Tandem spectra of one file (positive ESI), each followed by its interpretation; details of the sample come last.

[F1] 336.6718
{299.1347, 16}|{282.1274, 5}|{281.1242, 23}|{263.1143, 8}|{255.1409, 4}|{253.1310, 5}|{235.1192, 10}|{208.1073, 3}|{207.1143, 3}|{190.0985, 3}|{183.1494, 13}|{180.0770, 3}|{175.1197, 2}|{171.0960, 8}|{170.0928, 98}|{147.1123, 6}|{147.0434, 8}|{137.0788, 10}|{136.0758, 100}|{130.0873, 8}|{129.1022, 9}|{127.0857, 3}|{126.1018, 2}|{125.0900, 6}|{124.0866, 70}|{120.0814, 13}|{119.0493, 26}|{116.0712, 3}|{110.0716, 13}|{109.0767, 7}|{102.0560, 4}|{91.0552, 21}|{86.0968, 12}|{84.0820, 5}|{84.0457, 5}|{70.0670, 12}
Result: Fragments with one fitting formula: 136.0758 C8H10NO+, 124.0866 C6H10N3+, 110.0716 C5H8N3+, 86.0968 C5H12N+. Often a marker: 136.0758 (tyrosine immonium); isomers are possible. It comes off at 2.8 min.

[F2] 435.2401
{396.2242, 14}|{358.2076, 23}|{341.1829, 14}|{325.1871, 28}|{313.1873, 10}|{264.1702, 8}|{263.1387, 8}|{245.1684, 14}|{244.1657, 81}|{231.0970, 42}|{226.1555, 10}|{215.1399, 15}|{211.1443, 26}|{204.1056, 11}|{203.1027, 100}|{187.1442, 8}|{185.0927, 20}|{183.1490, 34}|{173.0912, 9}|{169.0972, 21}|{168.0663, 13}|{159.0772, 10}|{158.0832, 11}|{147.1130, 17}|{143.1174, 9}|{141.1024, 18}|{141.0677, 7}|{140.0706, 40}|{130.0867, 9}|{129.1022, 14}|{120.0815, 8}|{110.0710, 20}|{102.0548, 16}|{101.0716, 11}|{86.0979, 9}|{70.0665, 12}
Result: Reads as magnesium adduct ion (MgC15H38N3O8Na+). Estimated probability 0.59. It comes off at 2.8 min.

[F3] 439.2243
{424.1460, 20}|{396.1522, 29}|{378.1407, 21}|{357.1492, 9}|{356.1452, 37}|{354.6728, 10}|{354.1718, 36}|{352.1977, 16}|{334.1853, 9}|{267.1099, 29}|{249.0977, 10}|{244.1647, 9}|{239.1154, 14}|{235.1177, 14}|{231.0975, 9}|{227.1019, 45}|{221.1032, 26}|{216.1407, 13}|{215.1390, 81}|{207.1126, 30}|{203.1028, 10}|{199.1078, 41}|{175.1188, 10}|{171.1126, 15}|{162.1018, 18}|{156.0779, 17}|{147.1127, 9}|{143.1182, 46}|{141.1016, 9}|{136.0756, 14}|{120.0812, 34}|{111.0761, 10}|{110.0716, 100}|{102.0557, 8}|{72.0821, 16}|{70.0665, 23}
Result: Fragments with one fitting formula: 171.1126 C8H15N2O2+, 147.1127 C6H15N2O2+, 143.1182 C7H15N2O+, 136.0756 C8H10NO+, 110.0716 C5H8N3+. Often a marker: 110.0716 (histidine immonium); isomers are possible. It comes off at 2.8 min.

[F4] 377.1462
{377.1458, 32} C17H21N4O6+ precursor|{359.1335, 6}|{244.0905, 13}|{243.0874, 100} C12H11N4O2+|{235.1104, 4}|{234.1210, 5}|{216.0769, 9} C11H10N3O2+|{201.1231, 6} C9H17N2O3+|{201.0705, 4}|{200.0822, 8} C11H10N3O+|{198.0662, 6} C11H8N3O+|{187.1059, 5}|{186.1245, 4}|{175.1167, 10}|{175.0869, 6} C10H11N2O+|{173.1269, 6}|{172.0850, 12}|{159.1116, 6}|{159.0910, 6} C10H11N2+|{158.0915, 5} C6H12N3O2+|{157.0959, 4}|{155.1187, 4}|{147.1131, 7} C6H15N2O2+|{143.1183, 6} C7H15N2O+|{141.1022, 6} C7H13N2O+|{136.0760, 10} C8H10NO+|{130.0879, 6}|{130.0631, 8}|{129.1020, 15}|{120.0809, 25}|{115.0880, 4}|{110.0716, 18} C5H8N3+|{104.0529, 9}|{86.0965, 11} C5H12N+|{84.0817, 5} C5H10N+|{70.0673, 6}
Result: [M+H]+ of C17H20N4O6; best candidate, uncertain: Riboflavin, Cc1cc2nc3c(=O)[nH]c(=O)nc-3n(CC(O)C(O)C(O)CO)c2cc1C. Class: Pteridines and derivatives. Estimated probability 0.60. It comes off at 2.8 min.
Chance of each structure for C17H20N4O6 [M+H]+: Riboflavin, Cc1cc2nc3c(=O)[nH]c(=O)nc-3n(CC(O)C(O)C(O)CO)c2cc1C 60% | Cc1cc2nc3[nH]c(=O)n(CC(O)C(O)C(O)CO)c(=O)c3nc2cc1C 9% | Cc1cc2nc(-c3nnco3)c(=O)n(CC(O)C(O)C(O)CO)c2cc1C 8% | Cc1cccc2c1nc1c(=O)n(C)c(=O)nc-1n2CC(O)C(O)C(O)CO 6% | none of these 17%

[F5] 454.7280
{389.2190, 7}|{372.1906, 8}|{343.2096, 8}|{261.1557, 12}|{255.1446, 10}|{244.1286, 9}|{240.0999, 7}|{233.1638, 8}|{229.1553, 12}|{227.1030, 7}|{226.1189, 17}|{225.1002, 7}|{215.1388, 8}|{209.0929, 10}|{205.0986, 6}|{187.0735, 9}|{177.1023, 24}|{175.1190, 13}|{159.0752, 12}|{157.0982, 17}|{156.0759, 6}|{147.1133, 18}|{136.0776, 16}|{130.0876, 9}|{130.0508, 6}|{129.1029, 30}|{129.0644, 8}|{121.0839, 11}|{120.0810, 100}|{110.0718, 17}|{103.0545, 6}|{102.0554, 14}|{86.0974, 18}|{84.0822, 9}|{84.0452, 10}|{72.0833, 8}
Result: Fragments with one fitting formula: 147.1133 C6H15N2O2+, 103.0545 C8H7+, 102.0554 C4H8NO2+. It comes off at 2.8 min.

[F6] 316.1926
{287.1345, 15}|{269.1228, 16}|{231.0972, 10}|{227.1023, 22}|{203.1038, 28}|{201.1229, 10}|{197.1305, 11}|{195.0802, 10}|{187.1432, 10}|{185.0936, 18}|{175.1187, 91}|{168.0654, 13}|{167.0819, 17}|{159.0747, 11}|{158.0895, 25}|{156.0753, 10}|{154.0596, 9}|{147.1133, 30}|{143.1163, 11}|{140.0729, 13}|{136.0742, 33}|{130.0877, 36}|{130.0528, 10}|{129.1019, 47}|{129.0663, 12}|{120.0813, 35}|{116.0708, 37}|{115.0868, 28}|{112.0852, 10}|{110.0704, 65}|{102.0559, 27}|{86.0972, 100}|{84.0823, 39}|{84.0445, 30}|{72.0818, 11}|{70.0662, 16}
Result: Fragments with one fitting formula: 168.0654 C8H10NO3+, 116.0708 C5H10NO2+, 115.0868 C5H11N2O+, 84.0445 C4H6NO+. Often a marker: 84.0445 (glutamate or glutamine fragment); isomers are possible. It comes off at 2.8 min.

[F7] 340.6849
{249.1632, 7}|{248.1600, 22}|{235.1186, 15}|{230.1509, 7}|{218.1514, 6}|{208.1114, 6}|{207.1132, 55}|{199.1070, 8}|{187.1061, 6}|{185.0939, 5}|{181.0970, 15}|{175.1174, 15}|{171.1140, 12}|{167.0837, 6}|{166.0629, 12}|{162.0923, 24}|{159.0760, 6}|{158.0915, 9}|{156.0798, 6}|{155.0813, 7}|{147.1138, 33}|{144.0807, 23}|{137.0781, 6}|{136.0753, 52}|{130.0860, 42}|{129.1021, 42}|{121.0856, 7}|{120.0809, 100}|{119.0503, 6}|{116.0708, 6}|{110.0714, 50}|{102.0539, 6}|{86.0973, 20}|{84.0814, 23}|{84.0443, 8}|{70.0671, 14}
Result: Fragments with one fitting formula: 136.0753 C8H10NO+, 130.0860 C6H12NO2+, 116.0708 C5H10NO2+, 110.0714 C5H8N3+, 84.0814 C5H10N+, 84.0443 C4H6NO+. Often a marker: 136.0753 (tyrosine immonium), 110.0714 (histidine immonium), 84.0814 (lysine or pipecolate immonium); isomers are possible. It comes off at 2.8 min.

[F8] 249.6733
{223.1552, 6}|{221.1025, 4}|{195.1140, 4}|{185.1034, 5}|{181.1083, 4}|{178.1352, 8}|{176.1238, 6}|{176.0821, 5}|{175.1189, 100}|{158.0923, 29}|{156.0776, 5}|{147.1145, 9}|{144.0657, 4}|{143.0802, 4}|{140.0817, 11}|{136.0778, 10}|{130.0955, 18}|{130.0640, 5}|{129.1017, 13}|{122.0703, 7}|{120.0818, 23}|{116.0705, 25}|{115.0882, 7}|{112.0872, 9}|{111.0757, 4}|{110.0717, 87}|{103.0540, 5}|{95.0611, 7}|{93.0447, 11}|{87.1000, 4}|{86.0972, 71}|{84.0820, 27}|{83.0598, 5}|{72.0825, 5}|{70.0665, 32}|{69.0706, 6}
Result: Unknown. It comes off at 2.9 min.

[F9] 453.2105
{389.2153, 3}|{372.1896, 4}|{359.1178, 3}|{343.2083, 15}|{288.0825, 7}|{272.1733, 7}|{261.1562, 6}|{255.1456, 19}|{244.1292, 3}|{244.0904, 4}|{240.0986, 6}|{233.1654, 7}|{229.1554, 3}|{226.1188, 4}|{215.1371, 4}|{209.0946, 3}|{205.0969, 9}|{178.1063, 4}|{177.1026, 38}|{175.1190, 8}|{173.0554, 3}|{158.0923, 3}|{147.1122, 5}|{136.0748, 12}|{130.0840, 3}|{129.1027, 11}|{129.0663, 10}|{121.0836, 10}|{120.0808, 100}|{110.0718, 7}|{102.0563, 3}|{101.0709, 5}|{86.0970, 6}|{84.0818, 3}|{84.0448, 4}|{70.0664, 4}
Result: Fragments with one fitting formula: 129.0663 C5H9N2O2+, 86.0970 C5H12N+. It comes off at 2.9 min.

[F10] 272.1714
{272.1723, 10} C11H22N5O3+ precursor|{251.1508, 8}|{223.1560, 7}|{197.1008, 5}|{190.0623, 5}|{178.1341, 12} C10H16N3+ loss of CH6N2O3|{175.1194, 46} C6H15N4O2+ loss of C5H7NO|{173.1270, 5}|{167.0861, 6}|{166.0595, 7}|{158.0920, 11} C6H12N3O2+|{155.0798, 4}|{147.1121, 13} C6H15N2O2+|{138.0672, 5}|{137.0782, 7}|{136.0758, 23} C8H10NO+|{130.0887, 12}|{129.1007, 27}|{123.0438, 6} C7H7O2+|{122.0705, 4}|{121.0830, 4}|{120.0808, 24}|{119.0490, 5} C8H7O+|{116.0720, 16}|{115.0871, 4} C5H11N2O+|{112.0861, 7} C5H10N3+|{111.0754, 7}|{110.0715, 100} C5H8N3+|{102.0558, 4}|{95.0618, 4}|{93.0446, 5} C5H5N2+|{86.0976, 15}|{84.0816, 39} C5H10N+|{84.0458, 8}|{72.0825, 9}|{70.0670, 18}
Result: Likely formula C11H21N5O3 ([M+H]+, ion C11H22N5O3+). Estimated probability 0.70. It comes off at 2.9 min.

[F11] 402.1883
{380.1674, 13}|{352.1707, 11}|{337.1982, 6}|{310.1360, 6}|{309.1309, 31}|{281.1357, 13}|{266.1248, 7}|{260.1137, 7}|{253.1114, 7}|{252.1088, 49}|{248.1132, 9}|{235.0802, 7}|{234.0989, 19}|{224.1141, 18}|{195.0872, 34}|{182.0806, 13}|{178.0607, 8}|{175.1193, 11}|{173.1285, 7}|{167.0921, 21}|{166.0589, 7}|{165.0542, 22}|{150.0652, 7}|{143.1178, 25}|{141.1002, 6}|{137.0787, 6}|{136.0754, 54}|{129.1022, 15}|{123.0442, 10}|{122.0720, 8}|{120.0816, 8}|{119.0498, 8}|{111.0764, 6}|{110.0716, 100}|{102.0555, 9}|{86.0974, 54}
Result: Ion formula probably C20H29NNaO6+. This ion alone may not settle the call. It comes off at 2.9 min.

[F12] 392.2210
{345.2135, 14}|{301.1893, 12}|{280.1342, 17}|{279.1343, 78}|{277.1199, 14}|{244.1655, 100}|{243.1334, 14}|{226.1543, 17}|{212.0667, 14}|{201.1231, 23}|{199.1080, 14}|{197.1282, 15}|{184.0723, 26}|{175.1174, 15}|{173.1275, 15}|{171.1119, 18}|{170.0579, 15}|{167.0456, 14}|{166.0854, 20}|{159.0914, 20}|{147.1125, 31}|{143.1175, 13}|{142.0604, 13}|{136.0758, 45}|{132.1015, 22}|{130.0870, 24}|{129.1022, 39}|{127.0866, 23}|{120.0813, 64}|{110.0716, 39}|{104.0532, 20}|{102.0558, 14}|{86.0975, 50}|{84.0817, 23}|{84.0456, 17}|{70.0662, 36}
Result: Fragments with one fitting formula: 159.0914 C10H11N2+, 147.1125 C6H15N2O2+, 143.1175 C7H15N2O+, 136.0758 C8H10NO+, 132.1015 C6H14NO2+, 127.0866 C6H11N2O+, 110.0716 C5H8N3+. Often a marker: 159.0914 (tryptophan immonium), 136.0758 (tyrosine immonium), 110.0716 (histidine immonium); isomers are possible. It comes off at 2.9 min.

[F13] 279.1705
{175.1188, 4}|{136.0755, 3}|{130.0874, 3}|{129.1022, 2}|{121.0837, 8}|{120.0810, 100}|{110.0717, 14}|{103.0553, 10} C8H7+|{86.0970, 12} C5H12N+|{84.0817, 4} C5H10N+|{84.0449, 2}
Result: Likely formula C15H22N2O3 ([M+H]+, ion C15H23N2O3+). Class: Carboxylic acids and derivatives. This scan alone may not settle the call. Estimated probability 0.71. It comes off at 2.9 min.

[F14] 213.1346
{178.1350, 2}|{176.1216, 2}|{175.1189, 21} C6H15N4O2+ loss of C3H2|{159.0943, 2}|{158.0920, 7} C6H12N3O2+ loss of C3H5N|{156.1126, 3}|{130.0974, 10} C5H12N3O+ loss of C4H5NO|{121.0401, 3}|{120.0818, 7}|{116.0712, 10} C5H10NO2+ loss of C4H7N3|{112.0872, 3}|{111.0737, 3}|{110.0717, 100} C5H8N3+|{95.0605, 4} C5H7N2+|{94.0496, 2}|{93.0455, 16} C5H5N2+|{86.0970, 10} C5H12N+|{84.0820, 10}|{83.0608, 16} C4H7N2+|{70.0662, 9}
Result: Likely formula C9H16N4O2 ([M+H]+, ion C9H17N4O2+). Estimated probability 0.88. It comes off at 2.9 min.
Chance of each structure for C9H16N4O2 [M+H]+: 3-aminopropyl (2S)-2-amino-3-(1H-imidazol-5-yl)propanoate, NCCCOC(=O)C(N)Cc1cnc[nH]1 13% | NC(Cc1cnc[nH]1)C(=O)NCCCO (in silico) 6% | none of these 81%

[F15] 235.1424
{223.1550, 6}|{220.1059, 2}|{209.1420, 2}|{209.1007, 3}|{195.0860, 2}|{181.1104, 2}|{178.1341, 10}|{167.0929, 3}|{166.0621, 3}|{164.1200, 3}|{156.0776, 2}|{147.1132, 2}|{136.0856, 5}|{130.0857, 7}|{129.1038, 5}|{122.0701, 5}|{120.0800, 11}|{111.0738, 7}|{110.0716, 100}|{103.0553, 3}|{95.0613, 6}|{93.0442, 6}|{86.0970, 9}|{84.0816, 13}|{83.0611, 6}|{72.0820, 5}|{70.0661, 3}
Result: Fragments with one fitting formula: 93.0442 C5H5N2+, 86.0970 C5H12N+. It comes off at 2.9 min.

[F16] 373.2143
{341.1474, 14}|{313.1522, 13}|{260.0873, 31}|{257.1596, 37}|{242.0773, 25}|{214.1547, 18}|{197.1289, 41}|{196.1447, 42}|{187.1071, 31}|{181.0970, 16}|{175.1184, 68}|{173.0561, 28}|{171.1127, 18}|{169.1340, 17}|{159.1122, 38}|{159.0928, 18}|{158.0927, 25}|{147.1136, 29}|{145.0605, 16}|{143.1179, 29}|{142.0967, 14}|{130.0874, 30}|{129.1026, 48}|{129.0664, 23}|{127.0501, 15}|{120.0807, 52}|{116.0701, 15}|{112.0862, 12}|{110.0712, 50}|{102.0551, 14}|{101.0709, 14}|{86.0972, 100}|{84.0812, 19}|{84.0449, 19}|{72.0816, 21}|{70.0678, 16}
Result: Fragments with one fitting formula: 173.0561 C6H9N2O4+, 171.1127 C8H15N2O2+, 169.1340 C9H17N2O+, 158.0927 C6H12N3O2+, 145.0605 C5H9N2O3+, 143.1179 C7H15N2O+, 129.0664 C5H9N2O2+, 127.0501 C5H7N2O2+, 116.0701 C5H10NO2+, 110.0712 C5H8N3+, 102.0551 C4H8NO2+, 101.0709 C4H9N2O+, 84.0812 C5H10N+, 84.0449 C4H6NO+. Often a marker: 110.0712 (histidine immonium), 84.0812 (lysine or pipecolate immonium), 84.0449 (glutamate or glutamine fragment); isomers are possible. It comes off at 2.9 min.

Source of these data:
Organism or sample type: Mus musculus
Acquired on: impact
Method: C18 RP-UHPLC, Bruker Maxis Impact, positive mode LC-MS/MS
